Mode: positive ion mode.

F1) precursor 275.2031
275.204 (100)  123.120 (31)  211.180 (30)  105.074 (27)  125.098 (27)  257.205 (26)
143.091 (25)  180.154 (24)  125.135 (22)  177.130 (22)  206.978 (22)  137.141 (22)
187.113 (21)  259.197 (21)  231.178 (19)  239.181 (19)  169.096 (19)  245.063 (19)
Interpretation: Mass differences fit 2 H2O to 239.181. Tentative composition C18H27O2+. A better scan would help confirm this. Much of the strong signal is not assigned to this ion. tR 294 s.

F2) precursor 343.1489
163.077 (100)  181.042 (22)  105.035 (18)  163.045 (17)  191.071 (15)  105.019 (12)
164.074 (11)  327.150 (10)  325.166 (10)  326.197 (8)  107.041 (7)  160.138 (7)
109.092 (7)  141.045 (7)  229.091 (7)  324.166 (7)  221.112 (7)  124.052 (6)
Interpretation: [M+H]+ of C20H22O5; probably Di(propylene glycol) dibenzoate, CC(COCC(C)OC(=O)c1ccccc1)OC(=O)c1ccccc1 or a near isomer. A better scan would help confirm this. tR 194 s.
Ranked candidates for C20H22O5 [M+H]+: Di(propylene glycol) dibenzoate, CC(COCC(C)OC(=O)c1ccccc1)OC(=O)c1ccccc1, p=0.35; 2-(2-benzoyloxypropoxy)propyl benzoate, CC(COC(=O)c1ccccc1)OCC(C)OC(=O)c1ccccc1, p=0.03; something else, p=0.62

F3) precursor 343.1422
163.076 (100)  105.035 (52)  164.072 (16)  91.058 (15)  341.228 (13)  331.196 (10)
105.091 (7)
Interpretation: Fragment formulas: 163.076 C10H11O2+, 105.035 C7H5O+. Tentative composition C16H23O8+. tR 96 s.
Ranked candidates for C16H22O8 [M+H]+: O=C(OCCCOC1OC(CO)C(O)C(O)C1O)c1ccccc1 (in silico), p=0.10; something else, p=0.90

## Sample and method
Sample origin: Homo sapiens
Mass spectrometer: maXis
Sample: extract: 80% methanol; treatment: decomposition of donor body outdoors; clinical group: deceased; method: reverse phase C18, positive ESI, maXis II; material: skin swab
Data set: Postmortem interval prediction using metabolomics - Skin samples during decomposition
